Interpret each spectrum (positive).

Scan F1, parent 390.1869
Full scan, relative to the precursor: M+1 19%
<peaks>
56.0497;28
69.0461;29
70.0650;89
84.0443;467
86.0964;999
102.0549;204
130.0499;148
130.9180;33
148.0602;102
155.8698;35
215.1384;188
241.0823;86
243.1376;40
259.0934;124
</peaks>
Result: [M+H]+ of C16H27N3O8; a weak lead is Leu-Glu-Glu, CC(C)CC(N)C(=O)NC(CCC(=O)O)C(=O)NC(CCC(=O)O)C(=O)O or something close to it. Likely class: Polypeptides. Estimated probability 0.52. tR 10.2 min. Collision energy 50.
Fragment ions: 70.0650 C4H8N+; 84.0443 C4H6NO+; 86.0964 C5H12N+; 102.0549 C4H8NO2+; 130.0499 C5H8NO3+; 148.0602 C5H10NO4+; 215.1384 C10H19N2O3+ (loss of C6H9NO5); 241.0823 C10H13N2O5+ (loss of C6H15NO3)
Candidates for C16H27N3O8 [M+H]+, with the chance of each: Leu-Glu-Glu, CC(C)CC(N)C(=O)NC(CCC(=O)O)C(=O)NC(CCC(=O)O)C(=O)O, p=0.40; Ile-Glu-Glu, CCC(C)C(N)C(=O)NC(CCC(=O)O)C(=O)NC(CCC(=O)O)C(=O)O, p=0.06; something else, p=0.54

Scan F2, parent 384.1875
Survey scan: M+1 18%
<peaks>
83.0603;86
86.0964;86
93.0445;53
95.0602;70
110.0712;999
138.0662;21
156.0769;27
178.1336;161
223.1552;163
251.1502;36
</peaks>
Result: [M+H]+ of C16H25N5O6; a weak lead is CC(C)CC(NC(=O)C(N)Cc1cnc[nH]1)C(=O)NC(CC(=O)O)C(=O)O or something close to it. Likely class: Polypeptides. Estimated probability 0.52. tR 10.3 min. Collision energy 50.
Fragment ions: 83.0603 C4H7N2+; 86.0964 C5H12N+; 93.0445 C5H5N2+; 95.0602 C5H7N2+; 110.0712 C5H8N3+; 178.1336 C10H16N3+; 223.1552 C11H19N4O+ (loss of C5H7NO5)
Candidates for C16H25N5O6 [M+H]+, with the chance of each: CC(C)CC(NC(=O)C(N)Cc1cnc[nH]1)C(=O)NC(CC(=O)O)C(=O)O, p=0.11; CCC(C)C(NC(=O)C(N)Cc1cnc[nH]1)C(=O)NC(CC(=O)O)C(=O)O, p=0.06; something else, p=0.83

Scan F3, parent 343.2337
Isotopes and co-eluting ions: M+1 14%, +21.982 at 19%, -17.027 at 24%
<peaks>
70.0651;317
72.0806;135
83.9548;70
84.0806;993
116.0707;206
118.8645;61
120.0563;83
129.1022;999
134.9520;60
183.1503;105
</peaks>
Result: [M+H]+ of C16H30N4O4; a weak lead is Lys-Val-Pro, CC(C)C(NC(=O)C(N)CCCCN)C(=O)N1CCCC1C(=O)O or something close to it. Likely class: Carboxylic acids and derivatives. Estimated probability 0.50. tR 10.2 min. Collision energy 50.
Fragment ions: 70.0651 C4H8N+; 72.0806 C4H10N+; 84.0806 C5H10N+; 116.0707 C5H10NO2+; 120.0563 C6H6N3+; 129.1022 C6H13N2O+
Candidates for C16H30N4O4 [M+H]+, with the chance of each: Lys-Val-Pro, CC(C)C(NC(=O)C(N)CCCCN)C(=O)N1CCCC1C(=O)O, p=0.38; Val-Lys-Pro, CC(C)C(N)C(=O)NC(CCCCN)C(=O)N1CCCC1C(=O)O, p=0.03; something else, p=0.59

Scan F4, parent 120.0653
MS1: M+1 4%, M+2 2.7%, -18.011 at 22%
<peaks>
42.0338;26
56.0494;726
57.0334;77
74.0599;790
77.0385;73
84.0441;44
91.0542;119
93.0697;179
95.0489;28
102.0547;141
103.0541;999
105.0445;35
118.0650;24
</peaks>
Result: Composition C4H10NO3+; not identified further. Likely class: Carboxylic acids and derivatives. Estimated probability 1.00. tR 10.3 min. Collision energy 50.
Fragment ions: 56.0494 C3H6N+ (loss of CH2O2 + H2O); 57.0334 C3H5O+ (loss of CH5NO2); 74.0599 C3H8NO+ (loss of CH2O2); 84.0441 C4H6NO+ (loss of 2 H2O); 102.0547 C4H8NO2+ (loss of H2O)

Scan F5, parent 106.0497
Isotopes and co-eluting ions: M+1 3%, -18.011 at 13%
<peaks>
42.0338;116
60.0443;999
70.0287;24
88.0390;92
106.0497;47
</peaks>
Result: [M+H]+ of C3H7NO3, probably SERINE, NC(CO)C(=O)O. Likely class: Carboxylic acids and derivatives. Estimated probability 0.72. tR 10.3 min. Collision energy 50.
Fragment ions: 42.0338 C2H4N+ (loss of CH2O2 + H2O); 60.0443 C2H6NO+ (loss of CH2O2); 88.0390 C3H6NO2+ (loss of H2O); 106.0497 C3H8NO3+ (precursor)
Candidates for C3H7NO3 [M+H]+, with the chance of each: SERINE, NC(CO)C(=O)O, p=0.72; something else, p=0.28

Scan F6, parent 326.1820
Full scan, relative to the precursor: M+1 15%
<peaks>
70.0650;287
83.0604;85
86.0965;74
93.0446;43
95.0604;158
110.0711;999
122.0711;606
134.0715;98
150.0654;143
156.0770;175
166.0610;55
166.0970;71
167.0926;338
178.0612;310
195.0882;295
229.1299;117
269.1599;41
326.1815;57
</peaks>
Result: [M+H]+ of C14H23N5O4; a weak lead is CCC(C)C(NC(=O)C(Cc1cnc[nH]1)NC(=O)CN)C(=O)O or something close to it. Estimated probability 0.51. tR 10.2 min. Collision energy 50.
Fragment ions: 70.0650 C4H8N+; 83.0604 C4H7N2+; 86.0965 C5H12N+; 93.0446 C5H5N2+; 95.0604 C5H7N2+; 110.0711 C5H8N3+; 122.0711 C6H8N3+; 134.0715 C7H8N3+ (loss of C7H16N2O4); 150.0654 C7H8N3O+ (loss of C7H16N2O3); 156.0770 C6H10N3O2+ (loss of C8H14N2O2); 166.0610 C7H8N3O2+ (loss of C7H16N2O2); 166.0970 C8H12N3O+ (loss of C6H12N2O3); 167.0926 C7H11N4O+ (loss of C7H13NO3); 178.0612 C8H8N3O2+ (loss of C6H16N2O2); 195.0882 C8H11N4O2+ (loss of C6H13NO2); 229.1299 C9H17N4O3+ (loss of C5H7NO); 269.1599 C12H21N4O3+ (loss of C2H3NO); 326.1815 C14H24N5O4+ (precursor)
Candidates for C14H23N5O4 [M+H]+, with the chance of each: CC(C)CC(NC(=O)C(Cc1cnc[nH]1)NC(=O)CN)C(=O)O, p=0.11; CCC(C)C(NC(=O)C(Cc1cnc[nH]1)NC(=O)CN)C(=O)O, p=0.07; something else, p=0.82

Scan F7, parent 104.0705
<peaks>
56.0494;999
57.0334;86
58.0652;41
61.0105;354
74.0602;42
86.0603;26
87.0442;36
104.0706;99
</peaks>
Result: Likely formula C4H9NO2 ([M+H]+, ion C4H10NO2+). Estimated probability 0.86. tR 10.3 min. Collision energy 50.
Fragment ions: 56.0494 C3H6N+ (loss of CH4O2); 57.0334 C3H5O+ (loss of CH5NO); 58.0652 C3H8N+ (loss of CH2O2); 74.0602 C3H8NO+ (loss of CH2O); 104.0706 C4H10NO2+ (precursor)
Candidates for C4H9NO2 [M+H]+, with the chance of each: (3-aminooxetan-3-yl)methanol, NC1(CO)COC1, p=0.11; something else, p=0.89

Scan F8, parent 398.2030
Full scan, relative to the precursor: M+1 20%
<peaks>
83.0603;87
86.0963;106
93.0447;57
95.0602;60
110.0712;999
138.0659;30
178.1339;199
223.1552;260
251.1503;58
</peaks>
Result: [M+H]+ of C17H27N5O6; a weak lead is CCC(C)C(NC(=O)C(N)Cc1cnc[nH]1)C(=O)NC(CCC(=O)O)C(=O)O or something close to it. Likely class: Polypeptides. Estimated probability 0.52. tR 10.3 min. Collision energy 50.
Fragment ions: 83.0603 C4H7N2+; 86.0963 C5H12N+; 93.0447 C5H5N2+; 95.0602 C5H7N2+; 110.0712 C5H8N3+; 178.1339 C10H16N3+; 223.1552 C11H19N4O+ (loss of C6H9NO5); 251.1503 C12H19N4O2+ (loss of C5H9NO4)
Candidates for C17H27N5O6 [M+H]+, with the chance of each: CCC(C)C(NC(=O)C(N)Cc1cnc[nH]1)C(=O)NC(CCC(=O)O)C(=O)O, p=0.40; CC(C)CC(NC(=O)C(N)Cc1cnc[nH]1)C(=O)NC(CCC(=O)O)C(=O)O, p=0.08; something else, p=0.52

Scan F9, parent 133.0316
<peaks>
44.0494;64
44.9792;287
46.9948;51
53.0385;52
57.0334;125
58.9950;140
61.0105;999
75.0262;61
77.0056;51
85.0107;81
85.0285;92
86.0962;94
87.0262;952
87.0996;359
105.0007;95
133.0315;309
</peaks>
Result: Likely formula C5H8O2S ([M+H]+, ion C5H9O2S+). Estimated probability 0.73. The spectrum may be mixed. tR 10.2 min. Collision energy 50.
Fragment ions: 44.9792 CHS+ (loss of C4H8O2); 46.9948 CH3S+ (loss of C4H6O2); 53.0385 C4H5+ (loss of CH4O2S); 57.0334 C3H5O+ (loss of C2H4OS); 58.9950 C2H3S+ (loss of C3H6O2); 61.0105 C2H5S+ (loss of C3H4O2); 75.0262 C3H7S+ (loss of C2H2O2); 77.0056 C2H5OS+ (loss of C3H4O); 85.0107 C4H5S+ (loss of CH4O2); 85.0285 C4H5O2+ (loss of CH4S); 87.0262 C4H7S+ (loss of CH2O2); 105.0007 C3H5O2S+ (loss of C2H4); 133.0315 C5H9O2S+ (precursor)
Candidates for C5H8O2S [M+H]+, with the chance of each: 3-methylsulfanyloxolan-2-one, CSC1CCOC1=O, p=0.19; something else, p=0.81

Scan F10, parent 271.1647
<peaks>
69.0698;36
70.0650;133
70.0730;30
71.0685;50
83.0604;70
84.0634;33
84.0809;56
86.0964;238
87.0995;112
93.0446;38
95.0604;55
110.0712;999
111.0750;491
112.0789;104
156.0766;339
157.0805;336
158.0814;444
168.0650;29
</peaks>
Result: By mass alone: 158.0814 C7H12NO3+, 110.0712 C5H8N3+, 95.0604 C5H7N2+, 86.0964 C5H12N+, 84.0809 C5H10N+, 83.0604 C4H7N2+, 70.0650 C4H8N+. The spectrum may be mixed. tR 10.2 min. Collision energy 50.

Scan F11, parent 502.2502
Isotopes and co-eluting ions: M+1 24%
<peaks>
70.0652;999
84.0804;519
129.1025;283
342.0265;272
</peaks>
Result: Likely formula C21H35N5O9 ([M+H]+, ion C21H36N5O9+). Likely class: Polypeptides. A better scan would help confirm this. Estimated probability 0.92. tR 10.3 min. Collision energy 50.
Fragment ions: 70.0652 C4H8N+; 84.0804 C5H10N+; 129.1025 C6H13N2O+

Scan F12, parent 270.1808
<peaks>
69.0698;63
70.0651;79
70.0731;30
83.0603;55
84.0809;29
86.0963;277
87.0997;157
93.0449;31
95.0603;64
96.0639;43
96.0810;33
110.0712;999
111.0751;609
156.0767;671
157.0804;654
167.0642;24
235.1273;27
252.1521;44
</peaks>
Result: Composition C13H24N3O3+; not identified further. Likely class: Carboxylic acids and derivatives. A better scan would help confirm this. Estimated probability 0.92. The spectrum may be mixed. tR 10.3 min. Collision energy 50.
Fragment ions: 69.0698 C5H9+; 70.0651 C4H8N+; 83.0603 C4H7N2+ (loss of C9H17NO3); 86.0963 C5H12N+ (loss of C8H12N2O3); 95.0603 C5H7N2+ (loss of C8H17NO3); 110.0712 C5H8N3+ (loss of C8H16O3); 156.0767 C6H10N3O2+ (loss of C7H14O)

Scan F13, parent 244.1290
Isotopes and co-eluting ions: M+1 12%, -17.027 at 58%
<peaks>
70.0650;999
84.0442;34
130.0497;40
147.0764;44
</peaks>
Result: [M+H]+ of C10H17N3O4; probably Pro-Gln, NC(=O)CCC(NC(=O)C1CCCN1)C(=O)O or a near isomer. Likely class: Carboxylic acids and derivatives. Estimated probability 0.82. tR 10.3 min. Collision energy 50.
Fragment ions: 70.0650 C4H8N+ (loss of C6H10N2O4); 130.0497 C5H8NO3+ (loss of C5H10N2O); 147.0764 C5H11N2O3+ (loss of C5H7NO)
Candidates for C10H17N3O4 [M+H]+, with the chance of each: Pro-Gln, NC(=O)CCC(NC(=O)C1CCCN1)C(=O)O, p=0.82; something else, p=0.18

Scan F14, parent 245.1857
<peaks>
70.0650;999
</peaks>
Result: Likely formula C12H24N2O3 ([M+H]+, ion C12H25N2O3+). Likely class: Carboxylic acids and derivatives. A better scan would help confirm this. Estimated probability 0.88. The spectrum may be mixed. tR 10.3 min. Collision energy 50.
Fragment ions: 70.0650 C4H8N+ (loss of C8H17NO3)

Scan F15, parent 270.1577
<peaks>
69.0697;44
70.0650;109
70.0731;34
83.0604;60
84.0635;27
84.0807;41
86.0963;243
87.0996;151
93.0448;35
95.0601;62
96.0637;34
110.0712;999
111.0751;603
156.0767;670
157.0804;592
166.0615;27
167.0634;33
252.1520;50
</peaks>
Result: By mass alone: 156.0767 C6H10N3O2+, 110.0712 C5H8N3+, 95.0601 C5H7N2+, 86.0963 C5H12N+, 83.0604 C4H7N2+, 70.0650 C4H8N+. The spectrum may be mixed. tR 10.2 min. Collision energy 50.

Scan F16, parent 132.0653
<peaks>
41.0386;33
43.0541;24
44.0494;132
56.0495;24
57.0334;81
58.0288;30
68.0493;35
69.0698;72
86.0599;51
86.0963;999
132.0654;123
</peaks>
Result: Composition C5H10NO3+; not identified further. Some main peaks are unassigned, so the spectrum may be mixed. The spectrum may be mixed. tR 10.3 min. Collision energy 50.

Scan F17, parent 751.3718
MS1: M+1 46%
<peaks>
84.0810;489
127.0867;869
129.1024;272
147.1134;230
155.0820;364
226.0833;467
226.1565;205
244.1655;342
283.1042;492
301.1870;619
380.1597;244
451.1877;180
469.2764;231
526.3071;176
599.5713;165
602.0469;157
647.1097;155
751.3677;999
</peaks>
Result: By mass alone: 129.1024 C6H13N2O+, 127.0867 C6H11N2O+, 84.0810 C5H10N+. tR 10.2 min. Collision energy 50.

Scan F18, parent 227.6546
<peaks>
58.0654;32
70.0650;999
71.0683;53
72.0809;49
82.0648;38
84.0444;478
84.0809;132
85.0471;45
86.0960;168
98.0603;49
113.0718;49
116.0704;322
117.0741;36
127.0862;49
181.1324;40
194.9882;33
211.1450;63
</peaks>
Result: Unassigned. tR 10.3 min. Collision energy 50.

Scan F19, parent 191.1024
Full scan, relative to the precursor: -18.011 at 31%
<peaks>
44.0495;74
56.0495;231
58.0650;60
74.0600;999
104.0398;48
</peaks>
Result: [M+H]+ of C7H14N2O4; a weak lead is H-thr-ala-oh, CC(NC(=O)C(N)C(C)O)C(=O)O or something close to it. Likely class: Carboxylic acids and derivatives. Estimated probability 0.64. tR 10.3 min. Collision energy 50.
Fragment ions: 44.0495 C2H6N+ (loss of C5H9NO4); 56.0495 C3H6N+ (loss of C4H9NO4); 58.0650 C3H8N+ (loss of C4H7NO4); 74.0600 C3H8NO+ (loss of C4H7NO3)
Candidates for C7H14N2O4 [M+H]+, with the chance of each: H-thr-ala-oh, CC(NC(=O)C(N)C(C)O)C(=O)O, p=0.64; something else, p=0.36

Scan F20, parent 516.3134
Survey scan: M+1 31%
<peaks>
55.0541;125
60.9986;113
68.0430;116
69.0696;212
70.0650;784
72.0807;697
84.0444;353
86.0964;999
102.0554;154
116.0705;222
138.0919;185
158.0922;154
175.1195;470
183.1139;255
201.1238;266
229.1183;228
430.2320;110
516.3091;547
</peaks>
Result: By mass alone: 158.0922 C6H12N3O2+, 116.0705 C5H10NO2+, 86.0964 C5H12N+, 84.0444 C4H6NO+, 72.0807 C4H10N+, 70.0650 C4H8N+, 69.0696 C5H9+, 55.0541 C4H7+. tR 10.2 min. Collision energy 50.

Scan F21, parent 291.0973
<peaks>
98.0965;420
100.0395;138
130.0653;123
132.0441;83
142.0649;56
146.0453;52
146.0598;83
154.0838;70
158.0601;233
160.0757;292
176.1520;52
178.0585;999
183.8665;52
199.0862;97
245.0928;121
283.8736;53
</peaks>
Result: Likely formula C14H14N2O5 ([M+H]+, ion C14H15N2O5+). Likely class: Carboxylic acids and derivatives. Estimated probability 0.89. The spectrum may be mixed. tR 10.2 min. Collision energy 50.
Fragment ions: 100.0395 C4H6NO2+ (loss of C10H9NO3); 130.0653 C9H8N+ (loss of C5H7NO5); 132.0441 C8H6NO+ (loss of C6H9NO4); 142.0649 C10H8N+ (loss of C4H7NO5); 146.0453 C5H8NO4+ (loss of C9H7NO); 146.0598 C9H8NO+ (loss of C5H7NO4); 158.0601 C10H8NO+ (loss of C4H7NO4); 160.0757 C10H10NO+ (loss of C4H5NO4); 199.0862 C12H11N2O+ (loss of C2H4O4)

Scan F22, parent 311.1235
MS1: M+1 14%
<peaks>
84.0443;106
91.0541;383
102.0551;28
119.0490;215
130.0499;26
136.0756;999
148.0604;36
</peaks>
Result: [M+H]+ of C14H18N2O6; probably tyrosylglutamic acid, NC(Cc1ccc(O)cc1)C(=O)NC(CCC(=O)O)C(=O)O or a near isomer. Estimated probability 0.77. tR 10.2 min. Collision energy 50.
Fragment ions: 84.0443 C4H6NO+; 91.0541 C7H7+; 119.0490 C8H7O+ (loss of C6H12N2O5); 136.0756 C8H10NO+ (loss of C6H9NO5)
Candidates for C14H18N2O6 [M+H]+, with the chance of each: tyrosylglutamic acid, NC(Cc1ccc(O)cc1)C(=O)NC(CCC(=O)O)C(=O)O, p=0.77; something else, p=0.23

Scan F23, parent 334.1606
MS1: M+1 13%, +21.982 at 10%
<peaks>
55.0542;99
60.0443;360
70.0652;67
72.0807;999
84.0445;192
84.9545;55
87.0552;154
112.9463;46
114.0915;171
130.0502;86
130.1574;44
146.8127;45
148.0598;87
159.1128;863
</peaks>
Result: [M+H]+ of C13H23N3O7; a weak lead is Ser-Val-Glu, CC(C)C(NC(=O)C(N)CO)C(=O)NC(CCC(=O)O)C(=O)O or something close to it. Estimated probability 0.58. tR 10.3 min. Collision energy 50.
Fragment ions: 55.0542 C4H7+; 60.0443 C2H6NO+; 70.0652 C4H8N+; 72.0807 C4H10N+; 84.0445 C4H6NO+; 87.0552 C3H7N2O+; 114.0915 C6H12NO+; 130.0502 C5H8NO3+; 148.0598 C5H10NO4+ (loss of C8H14N2O3); 159.1128 C7H15N2O2+ (loss of C6H9NO5)
Candidates for C13H23N3O7 [M+H]+, with the chance of each: Ser-Val-Glu, CC(C)C(NC(=O)C(N)CO)C(=O)NC(CCC(=O)O)C(=O)O, p=0.58; something else, p=0.42

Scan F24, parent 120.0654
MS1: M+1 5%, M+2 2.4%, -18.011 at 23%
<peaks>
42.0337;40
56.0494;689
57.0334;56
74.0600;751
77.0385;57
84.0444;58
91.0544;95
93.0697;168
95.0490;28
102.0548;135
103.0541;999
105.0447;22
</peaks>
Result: Composition C4H10NO3+; not identified further. Estimated probability 1.00. tR 10.2 min. Collision energy 50.
Fragment ions: 56.0494 C3H6N+ (loss of CH2O2 + H2O); 57.0334 C3H5O+ (loss of CH5NO2); 74.0600 C3H8NO+ (loss of CH2O2); 84.0444 C4H6NO+ (loss of 2 H2O); 102.0548 C4H8NO2+ (loss of H2O)

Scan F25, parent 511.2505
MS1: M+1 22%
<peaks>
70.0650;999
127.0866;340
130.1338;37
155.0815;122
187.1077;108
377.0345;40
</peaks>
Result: [M+H]+ of C22H34N6O8; a weak lead is CC(NC(=O)C1CCCN1C(=O)CNC(=O)C1CC(O)CN1C(=O)C1CCCN1C(=O)CN)C(=O)O or something close to it. Likely class: Polypeptides. Estimated probability 0.53. tR 10.3 min. Collision energy 50.
Fragment ions: 70.0650 C4H8N+; 127.0866 C6H11N2O+; 155.0815 C7H11N2O2+; 187.1077 C8H15N2O3+
Candidates for C22H34N6O8 [M+H]+, with the chance of each: CC(NC(=O)C1CCCN1C(=O)CNC(=O)C1CC(O)CN1C(=O)C1CCCN1C(=O)CN)C(=O)O, p=0.53; something else, p=0.47

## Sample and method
Species: Escherichia coli
Instrument: Thermo Orbitrap Exploris 240
Strain: clinical isolate
Dose: 4x MIC
Time: 2 h
Material: culture supernatant
Title: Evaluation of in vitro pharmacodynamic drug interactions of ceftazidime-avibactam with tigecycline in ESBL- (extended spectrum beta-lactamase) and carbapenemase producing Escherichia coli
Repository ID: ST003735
